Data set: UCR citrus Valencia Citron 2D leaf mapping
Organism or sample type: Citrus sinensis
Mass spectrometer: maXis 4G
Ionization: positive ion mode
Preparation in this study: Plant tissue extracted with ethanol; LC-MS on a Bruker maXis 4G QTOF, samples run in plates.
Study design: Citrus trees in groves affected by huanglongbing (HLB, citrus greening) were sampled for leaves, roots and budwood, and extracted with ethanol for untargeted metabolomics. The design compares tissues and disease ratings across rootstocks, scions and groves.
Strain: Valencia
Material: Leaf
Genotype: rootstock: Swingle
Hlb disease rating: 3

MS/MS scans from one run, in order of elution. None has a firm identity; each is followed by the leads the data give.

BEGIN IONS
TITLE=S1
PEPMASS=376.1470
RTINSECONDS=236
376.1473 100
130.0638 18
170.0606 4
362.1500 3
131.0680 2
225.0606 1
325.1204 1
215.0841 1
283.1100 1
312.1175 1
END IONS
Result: Tentative composition C22H22N3OS+. A better scan would help confirm this.
Fragment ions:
376.1473 C22H22N3OS+ (precursor)
312.1175 C17H18N3OS+ loss of C5H4
215.0841 C17H11+
170.0606 C11H8NO+
130.0638 C9H8N+

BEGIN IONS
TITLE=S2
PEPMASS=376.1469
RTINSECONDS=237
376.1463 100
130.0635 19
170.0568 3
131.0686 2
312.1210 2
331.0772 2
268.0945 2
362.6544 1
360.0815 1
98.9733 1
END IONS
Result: Tentative composition C22H22N3OS+. A better scan would help confirm this.
Fragment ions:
376.1463 C22H22N3OS+ (precursor)
130.0635 C9H8N+

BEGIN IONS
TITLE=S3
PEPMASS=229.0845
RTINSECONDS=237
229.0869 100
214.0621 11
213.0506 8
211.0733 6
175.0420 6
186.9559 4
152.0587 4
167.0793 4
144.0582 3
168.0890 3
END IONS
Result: Composition C14H13O3+; not identified further.

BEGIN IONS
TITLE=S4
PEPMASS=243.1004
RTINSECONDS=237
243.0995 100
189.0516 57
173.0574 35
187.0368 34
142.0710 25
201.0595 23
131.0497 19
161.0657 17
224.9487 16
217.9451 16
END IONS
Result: Tentative composition C15H15O3+. Much of the strong signal is not assigned to this ion.

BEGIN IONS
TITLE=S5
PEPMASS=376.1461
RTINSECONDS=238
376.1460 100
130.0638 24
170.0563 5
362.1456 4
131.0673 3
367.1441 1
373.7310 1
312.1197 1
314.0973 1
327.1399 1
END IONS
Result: Tentative composition C22H22N3OS+. A better scan would help confirm this.
Fragment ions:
376.1460 C22H22N3OS+ (precursor)
314.0973 C21H16NS+ loss of CH6N2O
130.0638 C9H8N+

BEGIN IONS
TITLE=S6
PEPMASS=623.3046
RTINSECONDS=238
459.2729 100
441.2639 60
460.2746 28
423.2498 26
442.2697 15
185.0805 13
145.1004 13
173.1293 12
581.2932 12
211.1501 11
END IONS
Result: Neutral losses: C2H2O to 581.2932. No confident formula. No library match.

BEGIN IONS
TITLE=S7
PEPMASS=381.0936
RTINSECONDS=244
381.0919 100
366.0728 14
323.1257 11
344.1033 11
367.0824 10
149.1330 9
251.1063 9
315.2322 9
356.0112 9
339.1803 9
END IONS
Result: Tentative composition C19H18NaO7+. A better scan would help confirm this.

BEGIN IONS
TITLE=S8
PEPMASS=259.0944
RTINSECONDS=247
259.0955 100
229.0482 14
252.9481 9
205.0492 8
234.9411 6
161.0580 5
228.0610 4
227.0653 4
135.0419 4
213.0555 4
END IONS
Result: Composition C15H15O4+; not identified further. A better scan would help confirm this.

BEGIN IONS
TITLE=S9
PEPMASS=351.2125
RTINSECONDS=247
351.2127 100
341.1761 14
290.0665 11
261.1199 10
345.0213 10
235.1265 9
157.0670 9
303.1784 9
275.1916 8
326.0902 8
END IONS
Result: Tentative composition C18H32NaO5+. Another ion of the same compound would help confirm this.

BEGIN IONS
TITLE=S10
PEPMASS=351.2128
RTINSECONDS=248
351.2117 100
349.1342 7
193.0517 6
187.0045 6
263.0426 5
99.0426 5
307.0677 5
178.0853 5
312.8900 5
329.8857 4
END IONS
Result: Composition C18H32NaO5+; not identified further. Another ion of the same compound would help confirm this.

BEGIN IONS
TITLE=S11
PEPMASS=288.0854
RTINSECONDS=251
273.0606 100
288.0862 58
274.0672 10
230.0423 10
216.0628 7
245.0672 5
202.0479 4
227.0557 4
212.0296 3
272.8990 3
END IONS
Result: C15H14NO5+; most likely C15H13NO5 as [M+H]+. No structure assigned. A better scan would help confirm this.
Fragment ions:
288.0862 C15H14NO5+ (precursor)
202.0479 C11H8NO3+ loss of C4H6O2

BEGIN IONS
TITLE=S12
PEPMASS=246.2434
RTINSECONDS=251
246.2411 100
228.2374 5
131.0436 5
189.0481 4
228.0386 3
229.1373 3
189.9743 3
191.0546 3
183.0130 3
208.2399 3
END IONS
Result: Composition C14H32NO2+; not identified further. A better scan would help confirm this.

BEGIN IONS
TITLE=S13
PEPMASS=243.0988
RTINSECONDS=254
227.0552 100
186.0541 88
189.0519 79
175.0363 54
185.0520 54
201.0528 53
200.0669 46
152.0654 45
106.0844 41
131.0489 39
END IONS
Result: Neutral losses: C3H6 to 201.0528, C5H8 to 175.0363. No confident formula. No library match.

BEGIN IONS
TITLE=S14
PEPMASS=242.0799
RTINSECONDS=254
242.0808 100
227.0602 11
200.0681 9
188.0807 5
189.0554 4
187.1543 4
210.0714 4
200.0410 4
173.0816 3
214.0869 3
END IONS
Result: Tentative composition C14H12NO3+. A better scan would help confirm this.

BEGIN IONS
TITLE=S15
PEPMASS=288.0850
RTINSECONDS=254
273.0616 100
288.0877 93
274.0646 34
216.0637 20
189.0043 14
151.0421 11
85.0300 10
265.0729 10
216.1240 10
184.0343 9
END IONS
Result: C15H14NO5+; most likely C15H13NO5 as [M+H]+. No structure assigned. A better scan would help confirm this.
Fragment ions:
216.0637 C12H10NO3+ loss of C3H4O2
